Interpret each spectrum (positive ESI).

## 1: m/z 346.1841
85.0653; 6 C5H9O+
86.0971; 100 C5H12N+
99.0445; 6 C5H7O2+
109.0289; 3
118.0417; 12 C8H6O+•
118.0866; 52 C5H12NO2+
123.0442; 8 C7H7O2+
123.0805; 4
132.1021; 41 C6H14NO2+
138.0915; 4 C8H12NO+
142.1228; 52 C8H16NO+
151.0755; 18 C9H11O2+
165.0912; 72 C10H13O2+
170.1177; 48 C9H16NO2+
183.1015; 6 C10H15O3+
184.1334; 24 C10H18NO2+
193.0862; 8
201.1118; 3
203.1177; 9
211.0966; 8 C11H15O4+
263.9717; 5
264.1596; 25 C15H22NO3+ loss of CH6O4
282.1692; 7 C15H24NO4+ loss of CH2O2 + H2O
297.1815; 7
300.1800; 11 C15H26NO5+ loss of CH2O2
310.1646; 20 C16H24NO5+ loss of 2 H2O
328.1758; 7 C16H26NO6+ loss of H2O
346.1827; 7 C16H28NO7+ (precursor)
Result: Likely formula C16H27NO7 ([M+H]+, ion C16H28NO7+). Class: Carboxylic acids and derivatives. tR 4.7 min.

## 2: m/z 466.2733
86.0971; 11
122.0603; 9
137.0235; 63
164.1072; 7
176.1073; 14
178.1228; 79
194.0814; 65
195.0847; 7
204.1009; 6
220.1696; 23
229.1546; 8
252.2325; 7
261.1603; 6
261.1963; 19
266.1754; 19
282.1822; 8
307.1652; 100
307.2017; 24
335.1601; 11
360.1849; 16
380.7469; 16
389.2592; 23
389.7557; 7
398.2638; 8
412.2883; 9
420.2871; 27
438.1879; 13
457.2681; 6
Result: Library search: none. Candidate ion formulas, none certain: C24H40N3O4S+ 0.16. Small ions: 122.0603 C7H8NO+, 86.0971 C5H12N+. tR 4.8 min.

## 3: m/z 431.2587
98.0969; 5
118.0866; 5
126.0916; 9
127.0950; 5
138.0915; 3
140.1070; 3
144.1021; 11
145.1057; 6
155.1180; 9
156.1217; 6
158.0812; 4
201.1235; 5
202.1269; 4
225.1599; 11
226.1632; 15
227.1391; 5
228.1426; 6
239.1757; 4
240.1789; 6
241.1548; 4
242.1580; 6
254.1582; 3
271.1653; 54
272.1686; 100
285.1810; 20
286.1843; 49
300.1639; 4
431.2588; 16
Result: The ion is C20H36N3O7+. What was isolated is the M+1 isotope of that ion. tR 4.9 min.

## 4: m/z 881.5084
137.0235; 31 C7H5O3+
194.0814; 100 C10H12NO3+
238.2171; 5 C15H28NO+
688.4269; 3
745.4870; 7
881.5024; 59 C46H69N6O11+ (precursor)
Result: Likely formula C46H68N6O11 ([M+H]+, ion C46H69N6O11+). tR 4.9 min.

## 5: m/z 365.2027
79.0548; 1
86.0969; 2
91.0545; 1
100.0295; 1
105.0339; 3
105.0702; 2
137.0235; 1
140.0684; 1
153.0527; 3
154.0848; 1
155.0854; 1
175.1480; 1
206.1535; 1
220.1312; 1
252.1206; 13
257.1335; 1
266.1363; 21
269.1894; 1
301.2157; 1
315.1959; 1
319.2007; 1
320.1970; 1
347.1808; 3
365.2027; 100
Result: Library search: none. Candidate ion formulas, none certain: C14H29N4O7+ 0.09. Small ions: 105.0702 C8H9+, 86.0969 C5H12N+. tR 6.0 min.

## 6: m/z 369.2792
81.0706; 7 C6H9+
93.0704; 6 C7H9+
95.0861; 8 C7H11+
105.0705; 10 C8H9+
107.0861; 9 C8H11+
115.0759; 8 C6H11O2+
119.0858; 7 C9H11+
131.0856; 5 C10H11+
133.1014; 7 C10H13+
145.1015; 9 C11H13+
147.1170; 8 C11H15+
157.1009; 7 C12H13+
159.1169; 15 C12H15+
161.1330; 6 C12H17+
185.1330; 5 C14H17+
199.1484; 10 C15H19+
209.1330; 9 C16H17+
211.1484; 8 C16H19+
213.1640; 16 C16H21+
227.1434; 11 C16H19O+
227.1792; 9 C17H23+
241.1949; 5 C18H25+
256.2279; 6
275.2007; 5 C18H27O2+ loss of C7H10
319.2419; 11 C24H31+ loss of CH6O2
324.3267; 14
337.2528; 13 C24H33O+ loss of CH4O
369.2792; 100 C25H37O2+ (precursor)
Result: Likely formula C25H40O4 ([M+H-2H2O]+, ion C25H37O2+). Class: Steroids and steroid derivatives. tR 6.4 min.

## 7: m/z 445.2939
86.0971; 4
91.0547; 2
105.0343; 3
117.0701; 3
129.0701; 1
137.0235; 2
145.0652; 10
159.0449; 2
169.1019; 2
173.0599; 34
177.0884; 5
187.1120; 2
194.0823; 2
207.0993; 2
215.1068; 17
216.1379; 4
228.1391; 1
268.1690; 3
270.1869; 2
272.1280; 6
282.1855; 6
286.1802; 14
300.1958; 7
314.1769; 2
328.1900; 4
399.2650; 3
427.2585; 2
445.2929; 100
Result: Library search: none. No confident formula. Small ions: 117.0701 C9H9+, 86.0971 C5H12N+. tR 6.4 min.

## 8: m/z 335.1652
91.0549; 25 C7H7+
105.0340; 56 C7H5O+
105.0704; 100 C8H9+
117.0702; 23 C9H9+
129.0703; 12 C10H9+
143.0856; 20 C11H11+
155.0856; 55 C12H11+
167.0856; 10 C13H11+
169.1010; 14 C13H13+
176.0821; 20
193.1012; 11 C15H13+
195.0811; 11 C14H11O+
213.0916; 17 C14H13O2+
227.1083; 16
238.1102; 20
257.1174; 48 C16H17O3+ loss of C6H6
258.1264; 11 C16H18O3+•
259.1152; 21
268.1207; 25
271.1489; 16 C21H19+ loss of CH2O2 + H2O
280.1212; 20
287.1283; 23
294.1373; 11
298.1317; 12
305.1397; 29
310.1320; 11
317.1460; 9
335.1678; 36 C22H23O3+ (precursor)
Result: The ion is C22H23O3+. A better scan would help confirm this. tR 6.5 min.

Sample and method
Source: Alteromonas
Acquired on: Q Exactive
Medium: iron-free medium
Genotype: wild type
Extract: PPL SPE, acidified to pH 2
Project: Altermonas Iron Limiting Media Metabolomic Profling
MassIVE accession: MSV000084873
